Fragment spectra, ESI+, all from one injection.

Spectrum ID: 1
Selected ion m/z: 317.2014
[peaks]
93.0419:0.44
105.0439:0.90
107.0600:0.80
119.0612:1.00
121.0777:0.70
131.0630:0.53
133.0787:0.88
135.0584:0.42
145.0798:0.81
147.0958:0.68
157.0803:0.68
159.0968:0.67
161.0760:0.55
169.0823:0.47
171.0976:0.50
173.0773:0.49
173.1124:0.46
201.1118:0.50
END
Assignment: Low-mass fragments fit 107.0600 C6H7N2+. No formula scored well. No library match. Elutes at 3.3 min.

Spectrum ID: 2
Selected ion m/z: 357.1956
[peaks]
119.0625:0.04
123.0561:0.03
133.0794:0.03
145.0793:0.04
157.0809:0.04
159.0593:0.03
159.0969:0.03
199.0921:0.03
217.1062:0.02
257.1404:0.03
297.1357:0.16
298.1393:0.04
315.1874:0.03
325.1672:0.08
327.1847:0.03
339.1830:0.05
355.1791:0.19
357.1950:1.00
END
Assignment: Mass differences fit CH2O to 327.1847. No formula scored well. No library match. Elutes at 3.3 min.

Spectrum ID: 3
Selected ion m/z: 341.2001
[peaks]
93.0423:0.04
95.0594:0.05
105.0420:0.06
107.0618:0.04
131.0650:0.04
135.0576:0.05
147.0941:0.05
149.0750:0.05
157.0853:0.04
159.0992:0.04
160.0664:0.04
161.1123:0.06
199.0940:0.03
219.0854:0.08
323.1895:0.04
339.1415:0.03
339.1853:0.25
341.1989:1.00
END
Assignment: Mass differences fit H2O to 323.1895. No formula scored well. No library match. Elutes at 3.3 min.

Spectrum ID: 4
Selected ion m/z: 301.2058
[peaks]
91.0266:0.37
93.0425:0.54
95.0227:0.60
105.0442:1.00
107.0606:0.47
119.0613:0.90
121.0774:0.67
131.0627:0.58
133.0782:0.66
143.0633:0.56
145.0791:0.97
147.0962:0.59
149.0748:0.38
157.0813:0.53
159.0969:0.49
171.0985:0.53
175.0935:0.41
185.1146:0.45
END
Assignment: No formula scored well. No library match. Elutes at 3.3 min.

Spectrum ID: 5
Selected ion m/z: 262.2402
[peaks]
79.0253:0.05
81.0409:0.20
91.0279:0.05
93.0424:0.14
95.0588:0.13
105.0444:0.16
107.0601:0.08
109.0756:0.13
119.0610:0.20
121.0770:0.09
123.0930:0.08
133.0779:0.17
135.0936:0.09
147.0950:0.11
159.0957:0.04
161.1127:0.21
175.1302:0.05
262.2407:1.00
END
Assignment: No formula scored well. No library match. Elutes at 3.4 min.

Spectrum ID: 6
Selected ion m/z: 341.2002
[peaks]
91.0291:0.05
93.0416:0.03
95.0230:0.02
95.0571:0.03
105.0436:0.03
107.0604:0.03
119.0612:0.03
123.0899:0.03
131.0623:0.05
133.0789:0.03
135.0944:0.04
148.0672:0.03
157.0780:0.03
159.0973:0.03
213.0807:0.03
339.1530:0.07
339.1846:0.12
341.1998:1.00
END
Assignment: Low-mass fragments fit 107.0604 C6H7N2+, 91.0291 C5H3N2+. No formula scored well. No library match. Elutes at 3.4 min.

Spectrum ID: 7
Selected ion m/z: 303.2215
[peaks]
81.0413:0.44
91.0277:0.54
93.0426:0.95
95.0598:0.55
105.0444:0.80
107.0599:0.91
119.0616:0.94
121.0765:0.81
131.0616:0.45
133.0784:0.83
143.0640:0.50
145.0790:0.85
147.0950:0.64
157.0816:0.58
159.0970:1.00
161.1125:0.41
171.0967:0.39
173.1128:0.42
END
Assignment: No formula scored well. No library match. Elutes at 3.4 min.

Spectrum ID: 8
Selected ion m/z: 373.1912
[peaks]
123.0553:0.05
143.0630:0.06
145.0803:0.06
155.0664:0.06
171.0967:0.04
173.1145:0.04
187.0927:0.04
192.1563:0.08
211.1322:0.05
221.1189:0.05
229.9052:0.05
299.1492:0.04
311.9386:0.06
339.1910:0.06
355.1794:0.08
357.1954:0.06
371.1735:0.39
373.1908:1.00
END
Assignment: Mass differences fit H2O to 355.1794. Low-mass fragments fit 123.0553 C6H7N2O+. No formula scored well. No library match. Elutes at 3.4 min.

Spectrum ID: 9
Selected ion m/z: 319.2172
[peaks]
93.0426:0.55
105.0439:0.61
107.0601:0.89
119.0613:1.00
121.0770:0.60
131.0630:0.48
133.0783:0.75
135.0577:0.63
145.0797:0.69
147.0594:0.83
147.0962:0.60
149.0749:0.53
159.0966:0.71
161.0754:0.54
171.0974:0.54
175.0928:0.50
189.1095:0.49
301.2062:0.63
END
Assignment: Mass differences fit H2O to 301.2062. Low-mass fragments fit 107.0601 C6H7N2+. No formula scored well. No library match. Elutes at 3.5 min.

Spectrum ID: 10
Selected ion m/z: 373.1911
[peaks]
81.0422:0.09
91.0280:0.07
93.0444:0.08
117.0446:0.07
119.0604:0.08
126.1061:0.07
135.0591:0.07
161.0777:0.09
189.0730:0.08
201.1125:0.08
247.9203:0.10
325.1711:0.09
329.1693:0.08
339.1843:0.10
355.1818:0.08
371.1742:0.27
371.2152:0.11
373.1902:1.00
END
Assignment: Low-mass fragments fit 119.0604 C7H7N2+, 117.0446 C7H5N2+, 93.0444 C5H5N2+. No formula scored well. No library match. Elutes at 3.5 min.

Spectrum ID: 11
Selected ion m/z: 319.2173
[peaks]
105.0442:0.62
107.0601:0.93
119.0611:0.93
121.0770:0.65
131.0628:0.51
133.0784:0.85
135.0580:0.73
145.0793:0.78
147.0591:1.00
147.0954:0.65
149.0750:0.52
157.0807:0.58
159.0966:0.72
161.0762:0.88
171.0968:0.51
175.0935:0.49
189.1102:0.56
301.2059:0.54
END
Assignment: Mass differences fit H2O to 301.2059. Low-mass fragments fit 107.0601 C6H7N2+, 105.0442 C6H5N2+. No formula scored well. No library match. Elutes at 3.5 min.

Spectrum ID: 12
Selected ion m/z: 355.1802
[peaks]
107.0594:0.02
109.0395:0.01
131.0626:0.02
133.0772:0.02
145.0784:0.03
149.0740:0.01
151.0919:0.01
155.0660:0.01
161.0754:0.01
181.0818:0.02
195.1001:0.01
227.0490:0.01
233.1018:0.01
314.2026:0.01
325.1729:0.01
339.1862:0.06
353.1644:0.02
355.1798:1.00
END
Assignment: Low-mass fragments fit 109.0395 C5H5N2O+. No formula scored well. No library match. Elutes at 3.5 min.

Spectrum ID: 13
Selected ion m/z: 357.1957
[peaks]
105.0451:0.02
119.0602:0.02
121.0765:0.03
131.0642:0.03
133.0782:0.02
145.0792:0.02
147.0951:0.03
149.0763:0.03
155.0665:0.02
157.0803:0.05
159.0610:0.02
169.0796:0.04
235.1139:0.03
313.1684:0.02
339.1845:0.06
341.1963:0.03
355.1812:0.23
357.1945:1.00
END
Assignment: Mass differences fit H2O to 339.1845. Low-mass fragments fit 119.0602 C7H7N2+, 105.0451 C6H5N2+. No formula scored well. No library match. Elutes at 3.6 min.

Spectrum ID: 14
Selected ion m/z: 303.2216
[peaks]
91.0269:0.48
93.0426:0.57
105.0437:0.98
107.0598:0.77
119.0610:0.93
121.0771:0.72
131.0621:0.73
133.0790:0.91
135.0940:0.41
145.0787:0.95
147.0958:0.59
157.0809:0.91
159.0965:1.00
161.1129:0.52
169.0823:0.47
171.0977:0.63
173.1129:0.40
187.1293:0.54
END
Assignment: No formula scored well. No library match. Elutes at 3.6 min.

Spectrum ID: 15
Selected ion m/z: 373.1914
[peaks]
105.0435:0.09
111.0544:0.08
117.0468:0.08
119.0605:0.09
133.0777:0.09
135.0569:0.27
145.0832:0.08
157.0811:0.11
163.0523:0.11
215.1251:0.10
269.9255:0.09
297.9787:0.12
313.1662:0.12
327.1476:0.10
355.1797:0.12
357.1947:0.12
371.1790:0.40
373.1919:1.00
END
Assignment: Mass differences fit H2O to 355.1797. Low-mass fragments fit 119.0605 C7H7N2+. No formula scored well. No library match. Elutes at 3.6 min.

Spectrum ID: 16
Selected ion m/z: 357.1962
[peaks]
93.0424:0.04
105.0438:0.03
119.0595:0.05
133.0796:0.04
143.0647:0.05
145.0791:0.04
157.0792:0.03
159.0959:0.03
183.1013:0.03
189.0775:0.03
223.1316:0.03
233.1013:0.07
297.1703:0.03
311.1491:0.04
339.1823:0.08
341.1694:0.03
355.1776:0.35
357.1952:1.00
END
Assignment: No formula scored well. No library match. Elutes at 3.6 min.

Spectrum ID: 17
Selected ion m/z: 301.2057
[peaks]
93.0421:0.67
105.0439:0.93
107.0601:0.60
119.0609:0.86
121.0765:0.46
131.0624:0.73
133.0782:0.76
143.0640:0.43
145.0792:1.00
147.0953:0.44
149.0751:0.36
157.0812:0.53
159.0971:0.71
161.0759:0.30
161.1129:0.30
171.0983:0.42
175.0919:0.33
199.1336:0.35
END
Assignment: No formula scored well. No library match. Elutes at 3.6 min.

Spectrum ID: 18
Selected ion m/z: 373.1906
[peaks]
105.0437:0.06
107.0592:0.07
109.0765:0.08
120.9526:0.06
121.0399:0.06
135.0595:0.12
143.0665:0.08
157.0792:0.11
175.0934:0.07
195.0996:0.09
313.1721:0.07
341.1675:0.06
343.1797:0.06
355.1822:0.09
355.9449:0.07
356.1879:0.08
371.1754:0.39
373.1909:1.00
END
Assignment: Mass differences fit CH2O to 343.1797. Low-mass fragments fit 109.0765 C6H9N2+. No formula scored well. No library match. Elutes at 3.6 min.

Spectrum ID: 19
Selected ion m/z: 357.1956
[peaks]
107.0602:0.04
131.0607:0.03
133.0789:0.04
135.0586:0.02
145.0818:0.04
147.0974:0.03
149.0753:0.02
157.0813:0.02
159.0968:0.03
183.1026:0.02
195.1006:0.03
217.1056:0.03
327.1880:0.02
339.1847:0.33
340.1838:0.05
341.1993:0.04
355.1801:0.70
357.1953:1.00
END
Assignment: Mass differences fit H2O to 339.1847. Ranked ion formulas (unconfirmed): C24H25N2O+ (score 0.62, explains 43%); C16H29N4O3S+ (score 0.09, explains 55%). The first would be C24H24N2O as [M+H]+. Under C24H25N2O+: assigned ions: 339.1847 C24H23N2+, 131.0607 C8H7N2+, 107.0602 C6H7N2+. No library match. Elutes at 3.6 min.

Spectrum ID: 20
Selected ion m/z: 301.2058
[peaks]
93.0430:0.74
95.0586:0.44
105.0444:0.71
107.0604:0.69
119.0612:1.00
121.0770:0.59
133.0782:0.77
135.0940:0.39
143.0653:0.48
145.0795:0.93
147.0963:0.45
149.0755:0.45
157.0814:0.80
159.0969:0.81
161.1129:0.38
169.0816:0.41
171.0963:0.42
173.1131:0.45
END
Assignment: No formula scored well. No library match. Elutes at 3.6 min.

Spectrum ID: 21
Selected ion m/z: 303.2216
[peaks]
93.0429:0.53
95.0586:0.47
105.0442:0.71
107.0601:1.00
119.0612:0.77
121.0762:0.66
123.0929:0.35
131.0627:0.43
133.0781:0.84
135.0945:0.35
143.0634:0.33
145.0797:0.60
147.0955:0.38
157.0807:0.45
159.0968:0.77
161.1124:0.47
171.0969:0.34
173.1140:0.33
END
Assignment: No formula scored well. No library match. Elutes at 3.7 min.

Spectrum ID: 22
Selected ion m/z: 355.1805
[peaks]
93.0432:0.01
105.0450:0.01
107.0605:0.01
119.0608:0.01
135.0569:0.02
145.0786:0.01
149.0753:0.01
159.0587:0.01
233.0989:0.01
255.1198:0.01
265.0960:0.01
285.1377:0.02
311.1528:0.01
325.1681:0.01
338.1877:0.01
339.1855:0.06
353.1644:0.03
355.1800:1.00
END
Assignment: Low-mass fragments fit 119.0608 C7H7N2+, 107.0605 C6H7N2+, 105.0450 C6H5N2+. No formula scored well. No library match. Elutes at 3.7 min.

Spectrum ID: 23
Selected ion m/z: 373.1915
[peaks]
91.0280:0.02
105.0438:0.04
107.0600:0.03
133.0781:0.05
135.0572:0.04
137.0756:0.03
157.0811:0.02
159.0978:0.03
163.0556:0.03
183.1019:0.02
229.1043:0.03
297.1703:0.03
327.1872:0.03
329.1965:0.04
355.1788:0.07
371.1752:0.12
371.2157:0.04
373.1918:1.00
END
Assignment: Best ion formula, uncertain: C24H25N2O2+. Elutes at 3.7 min.

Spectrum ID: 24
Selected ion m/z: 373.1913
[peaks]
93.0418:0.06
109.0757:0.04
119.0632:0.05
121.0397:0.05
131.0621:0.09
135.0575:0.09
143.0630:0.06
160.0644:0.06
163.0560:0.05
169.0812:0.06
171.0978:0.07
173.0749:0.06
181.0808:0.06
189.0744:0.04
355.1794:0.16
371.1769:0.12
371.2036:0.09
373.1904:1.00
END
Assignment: Mass differences fit H2O to 355.1794. Low-mass fragments fit 109.0757 C6H9N2+. No formula scored well. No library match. Elutes at 3.7 min.

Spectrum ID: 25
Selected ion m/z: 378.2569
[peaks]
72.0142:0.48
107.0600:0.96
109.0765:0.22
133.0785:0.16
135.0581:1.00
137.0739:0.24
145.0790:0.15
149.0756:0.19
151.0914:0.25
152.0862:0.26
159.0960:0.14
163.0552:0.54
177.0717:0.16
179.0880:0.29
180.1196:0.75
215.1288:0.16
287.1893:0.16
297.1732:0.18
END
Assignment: Low-mass fragments fit 109.0765 C6H9N2+, 107.0600 C6H7N2+. No formula scored well. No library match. Elutes at 3.7 min.

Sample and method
Sample origin: Lobophytum sp.
Acquired on: maXis
Study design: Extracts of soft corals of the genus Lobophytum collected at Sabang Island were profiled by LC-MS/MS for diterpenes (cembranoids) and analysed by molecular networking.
This injection: material: soft coral extract
Project: Soft Coral Lobophytum in Sabang Island 2020
Accession: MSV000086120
